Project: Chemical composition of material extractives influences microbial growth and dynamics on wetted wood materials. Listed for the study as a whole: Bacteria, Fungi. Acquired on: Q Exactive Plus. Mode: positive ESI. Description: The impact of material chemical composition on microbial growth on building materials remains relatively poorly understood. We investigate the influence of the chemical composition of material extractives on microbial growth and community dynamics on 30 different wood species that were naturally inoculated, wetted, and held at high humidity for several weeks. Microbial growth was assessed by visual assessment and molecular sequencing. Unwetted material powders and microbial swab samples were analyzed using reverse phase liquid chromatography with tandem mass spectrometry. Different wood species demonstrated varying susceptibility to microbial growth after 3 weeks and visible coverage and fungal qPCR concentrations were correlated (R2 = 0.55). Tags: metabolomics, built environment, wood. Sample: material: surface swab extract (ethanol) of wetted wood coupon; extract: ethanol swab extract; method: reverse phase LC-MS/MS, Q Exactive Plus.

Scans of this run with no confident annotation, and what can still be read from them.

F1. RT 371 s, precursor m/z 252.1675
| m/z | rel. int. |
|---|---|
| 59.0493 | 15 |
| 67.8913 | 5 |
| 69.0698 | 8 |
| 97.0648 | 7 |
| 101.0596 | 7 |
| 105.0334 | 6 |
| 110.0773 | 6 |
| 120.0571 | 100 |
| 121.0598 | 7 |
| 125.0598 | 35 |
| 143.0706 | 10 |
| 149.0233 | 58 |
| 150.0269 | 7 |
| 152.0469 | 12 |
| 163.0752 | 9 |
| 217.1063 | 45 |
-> Low-mass fragments fit 69.0698 C5H9+, 59.0493 C3H7O+.

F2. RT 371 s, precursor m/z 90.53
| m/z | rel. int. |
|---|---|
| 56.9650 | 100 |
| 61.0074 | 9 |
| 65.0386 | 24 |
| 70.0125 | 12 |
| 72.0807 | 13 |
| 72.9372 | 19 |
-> No annotation.

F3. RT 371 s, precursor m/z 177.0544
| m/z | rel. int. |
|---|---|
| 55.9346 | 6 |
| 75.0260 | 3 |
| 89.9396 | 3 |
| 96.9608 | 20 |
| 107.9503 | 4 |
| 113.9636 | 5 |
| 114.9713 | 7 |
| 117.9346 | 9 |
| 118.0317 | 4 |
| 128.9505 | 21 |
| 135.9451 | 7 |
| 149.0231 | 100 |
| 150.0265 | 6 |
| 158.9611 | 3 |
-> No confident match or formula.

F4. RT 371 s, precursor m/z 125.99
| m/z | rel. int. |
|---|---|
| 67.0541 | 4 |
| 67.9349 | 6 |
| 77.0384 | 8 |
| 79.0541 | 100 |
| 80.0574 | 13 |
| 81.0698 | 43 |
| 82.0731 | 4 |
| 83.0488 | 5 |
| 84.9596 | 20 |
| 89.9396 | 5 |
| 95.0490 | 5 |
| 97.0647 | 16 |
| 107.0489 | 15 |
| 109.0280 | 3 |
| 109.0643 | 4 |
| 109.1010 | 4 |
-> Not annotated.

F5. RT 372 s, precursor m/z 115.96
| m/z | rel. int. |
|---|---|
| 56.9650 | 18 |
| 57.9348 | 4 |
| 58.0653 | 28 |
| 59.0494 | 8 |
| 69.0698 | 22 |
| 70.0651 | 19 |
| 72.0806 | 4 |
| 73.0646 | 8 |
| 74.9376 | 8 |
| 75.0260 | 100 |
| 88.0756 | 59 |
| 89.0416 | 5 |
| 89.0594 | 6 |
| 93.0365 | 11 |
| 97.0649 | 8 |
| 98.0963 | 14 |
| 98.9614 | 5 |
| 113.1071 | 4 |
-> Unknown.

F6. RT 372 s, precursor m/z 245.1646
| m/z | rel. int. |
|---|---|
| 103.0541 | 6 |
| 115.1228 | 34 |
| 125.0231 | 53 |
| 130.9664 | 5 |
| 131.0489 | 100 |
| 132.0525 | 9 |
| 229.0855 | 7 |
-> Low-mass fragments fit 103.0541 C8H7+.

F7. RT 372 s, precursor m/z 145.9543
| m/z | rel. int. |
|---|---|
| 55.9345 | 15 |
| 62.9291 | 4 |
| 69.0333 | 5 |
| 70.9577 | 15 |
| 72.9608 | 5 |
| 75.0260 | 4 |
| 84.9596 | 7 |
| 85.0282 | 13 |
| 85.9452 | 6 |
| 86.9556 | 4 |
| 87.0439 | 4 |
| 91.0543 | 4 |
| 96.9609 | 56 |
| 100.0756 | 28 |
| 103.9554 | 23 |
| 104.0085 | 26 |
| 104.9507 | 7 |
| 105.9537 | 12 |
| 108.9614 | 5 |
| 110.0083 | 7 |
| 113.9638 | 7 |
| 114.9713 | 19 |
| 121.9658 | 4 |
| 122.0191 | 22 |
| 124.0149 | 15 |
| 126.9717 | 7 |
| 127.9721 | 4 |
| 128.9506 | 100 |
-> Reads as inorganic or metal-containing ion.

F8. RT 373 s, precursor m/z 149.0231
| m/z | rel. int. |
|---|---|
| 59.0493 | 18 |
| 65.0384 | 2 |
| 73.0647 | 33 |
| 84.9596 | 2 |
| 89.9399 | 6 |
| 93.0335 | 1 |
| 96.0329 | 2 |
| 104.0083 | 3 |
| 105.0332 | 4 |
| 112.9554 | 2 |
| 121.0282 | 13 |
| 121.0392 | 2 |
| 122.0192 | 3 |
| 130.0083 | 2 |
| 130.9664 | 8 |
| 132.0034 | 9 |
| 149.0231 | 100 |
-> Unknown.

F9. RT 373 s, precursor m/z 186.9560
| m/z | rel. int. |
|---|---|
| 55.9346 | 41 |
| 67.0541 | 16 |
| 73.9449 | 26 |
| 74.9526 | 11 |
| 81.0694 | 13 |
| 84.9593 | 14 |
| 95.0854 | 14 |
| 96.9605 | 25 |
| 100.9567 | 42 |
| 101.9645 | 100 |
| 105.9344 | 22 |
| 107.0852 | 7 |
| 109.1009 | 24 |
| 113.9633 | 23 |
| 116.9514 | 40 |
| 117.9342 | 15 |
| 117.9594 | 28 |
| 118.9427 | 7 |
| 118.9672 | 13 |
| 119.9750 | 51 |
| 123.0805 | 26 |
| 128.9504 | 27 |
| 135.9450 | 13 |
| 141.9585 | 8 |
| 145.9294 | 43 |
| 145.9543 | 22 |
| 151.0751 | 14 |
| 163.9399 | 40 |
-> Reads as inorganic or metal-containing ion.

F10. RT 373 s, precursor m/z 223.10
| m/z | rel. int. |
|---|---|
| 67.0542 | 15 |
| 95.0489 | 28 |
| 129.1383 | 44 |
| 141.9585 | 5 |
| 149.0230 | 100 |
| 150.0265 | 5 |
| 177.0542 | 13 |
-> Low-mass fragments fit 67.0542 C5H7+.

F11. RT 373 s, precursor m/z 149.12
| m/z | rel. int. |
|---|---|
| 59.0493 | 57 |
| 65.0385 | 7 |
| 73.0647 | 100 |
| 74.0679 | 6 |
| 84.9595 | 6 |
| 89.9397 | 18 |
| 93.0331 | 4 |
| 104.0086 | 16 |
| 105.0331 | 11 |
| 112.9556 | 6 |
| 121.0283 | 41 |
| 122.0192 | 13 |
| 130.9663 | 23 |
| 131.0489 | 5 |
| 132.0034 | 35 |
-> No annotation.

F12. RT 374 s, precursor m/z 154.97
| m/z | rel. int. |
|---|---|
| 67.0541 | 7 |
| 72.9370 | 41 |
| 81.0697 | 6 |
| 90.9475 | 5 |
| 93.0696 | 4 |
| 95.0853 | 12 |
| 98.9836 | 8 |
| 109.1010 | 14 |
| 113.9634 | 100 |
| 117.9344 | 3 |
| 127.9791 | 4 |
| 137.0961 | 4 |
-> Reads as inorganic or metal-containing ion.

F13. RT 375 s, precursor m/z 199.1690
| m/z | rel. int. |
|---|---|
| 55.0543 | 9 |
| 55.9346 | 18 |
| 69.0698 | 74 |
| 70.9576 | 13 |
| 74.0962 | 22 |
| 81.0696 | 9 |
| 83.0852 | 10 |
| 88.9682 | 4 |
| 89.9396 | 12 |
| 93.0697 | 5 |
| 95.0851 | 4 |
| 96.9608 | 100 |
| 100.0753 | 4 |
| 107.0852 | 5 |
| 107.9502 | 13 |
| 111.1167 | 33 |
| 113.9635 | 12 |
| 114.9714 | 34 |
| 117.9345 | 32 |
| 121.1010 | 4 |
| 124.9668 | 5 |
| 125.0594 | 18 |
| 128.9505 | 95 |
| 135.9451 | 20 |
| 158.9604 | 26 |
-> Low-mass fragments fit 111.1167 C8H15+, 83.0852 C6H11+, 81.0696 C6H9+, 69.0698 C5H9+, 55.0543 C4H7+.

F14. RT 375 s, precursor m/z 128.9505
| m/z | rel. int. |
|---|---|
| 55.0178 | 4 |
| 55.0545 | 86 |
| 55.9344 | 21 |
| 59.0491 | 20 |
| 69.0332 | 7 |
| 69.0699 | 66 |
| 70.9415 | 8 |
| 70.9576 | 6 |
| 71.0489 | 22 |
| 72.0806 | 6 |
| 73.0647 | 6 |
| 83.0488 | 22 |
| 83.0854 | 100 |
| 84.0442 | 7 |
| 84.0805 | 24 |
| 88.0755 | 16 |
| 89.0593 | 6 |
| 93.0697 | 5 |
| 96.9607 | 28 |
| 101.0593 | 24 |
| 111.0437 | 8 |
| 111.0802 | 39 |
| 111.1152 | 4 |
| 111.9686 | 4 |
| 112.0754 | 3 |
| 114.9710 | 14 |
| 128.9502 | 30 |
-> No confident match or formula.

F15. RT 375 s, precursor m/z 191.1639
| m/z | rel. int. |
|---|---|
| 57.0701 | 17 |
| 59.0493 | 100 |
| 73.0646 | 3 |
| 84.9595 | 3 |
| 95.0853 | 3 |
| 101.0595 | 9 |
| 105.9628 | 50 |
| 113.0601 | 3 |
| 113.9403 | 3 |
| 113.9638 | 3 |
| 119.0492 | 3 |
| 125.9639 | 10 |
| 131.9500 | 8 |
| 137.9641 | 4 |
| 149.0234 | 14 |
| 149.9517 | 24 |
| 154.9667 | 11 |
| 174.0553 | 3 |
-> Low-mass fragments fit 59.0493 C3H7O+, 57.0701 C4H9+.

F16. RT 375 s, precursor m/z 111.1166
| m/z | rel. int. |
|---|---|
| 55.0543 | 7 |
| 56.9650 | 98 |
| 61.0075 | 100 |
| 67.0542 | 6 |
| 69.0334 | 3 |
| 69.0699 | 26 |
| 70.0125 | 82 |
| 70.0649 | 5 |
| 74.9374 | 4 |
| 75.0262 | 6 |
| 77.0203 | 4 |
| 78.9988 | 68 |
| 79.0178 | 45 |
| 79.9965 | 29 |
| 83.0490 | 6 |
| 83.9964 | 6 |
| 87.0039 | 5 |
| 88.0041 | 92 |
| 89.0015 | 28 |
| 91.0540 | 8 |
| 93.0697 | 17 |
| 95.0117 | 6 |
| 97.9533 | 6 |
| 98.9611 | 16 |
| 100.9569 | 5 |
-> Low-mass fragments fit 69.0699 C5H9+, 67.0542 C5H7+, 55.0543 C4H7+.

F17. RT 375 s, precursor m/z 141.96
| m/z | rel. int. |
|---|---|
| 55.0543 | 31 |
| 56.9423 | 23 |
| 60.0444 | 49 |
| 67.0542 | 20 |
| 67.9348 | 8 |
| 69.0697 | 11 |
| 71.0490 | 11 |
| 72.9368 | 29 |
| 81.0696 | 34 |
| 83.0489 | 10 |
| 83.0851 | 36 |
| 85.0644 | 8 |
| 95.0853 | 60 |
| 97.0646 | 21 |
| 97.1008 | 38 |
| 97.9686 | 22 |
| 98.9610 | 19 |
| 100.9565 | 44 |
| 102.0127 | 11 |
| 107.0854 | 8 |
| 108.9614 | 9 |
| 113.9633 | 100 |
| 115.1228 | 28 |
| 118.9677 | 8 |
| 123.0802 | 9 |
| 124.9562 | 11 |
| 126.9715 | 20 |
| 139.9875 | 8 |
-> Unknown.

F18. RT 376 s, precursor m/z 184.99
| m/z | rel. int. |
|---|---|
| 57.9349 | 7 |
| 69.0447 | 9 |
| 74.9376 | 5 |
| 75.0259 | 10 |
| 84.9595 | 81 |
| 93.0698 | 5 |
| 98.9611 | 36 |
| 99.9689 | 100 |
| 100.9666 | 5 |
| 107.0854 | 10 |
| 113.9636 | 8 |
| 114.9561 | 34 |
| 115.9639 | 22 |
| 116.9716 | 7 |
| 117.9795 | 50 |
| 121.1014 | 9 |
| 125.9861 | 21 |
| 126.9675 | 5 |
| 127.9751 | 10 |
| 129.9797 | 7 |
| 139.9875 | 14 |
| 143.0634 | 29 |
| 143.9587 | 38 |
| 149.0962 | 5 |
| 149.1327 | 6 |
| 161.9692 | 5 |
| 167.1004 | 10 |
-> Reads as inorganic or metal-containing ion.

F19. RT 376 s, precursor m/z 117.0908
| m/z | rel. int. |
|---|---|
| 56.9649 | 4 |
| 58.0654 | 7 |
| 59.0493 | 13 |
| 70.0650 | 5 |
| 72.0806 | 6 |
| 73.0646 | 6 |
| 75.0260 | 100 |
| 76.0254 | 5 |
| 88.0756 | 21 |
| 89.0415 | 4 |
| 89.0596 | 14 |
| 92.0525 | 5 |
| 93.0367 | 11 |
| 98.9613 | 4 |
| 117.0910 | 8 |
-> Low-mass fragments fit 89.0596 C4H9O2+, 88.0756 C4H10NO+, 72.0806 C4H10N+, 70.0650 C4H8N+, 59.0493 C3H7O+, 58.0654 C3H8N+.
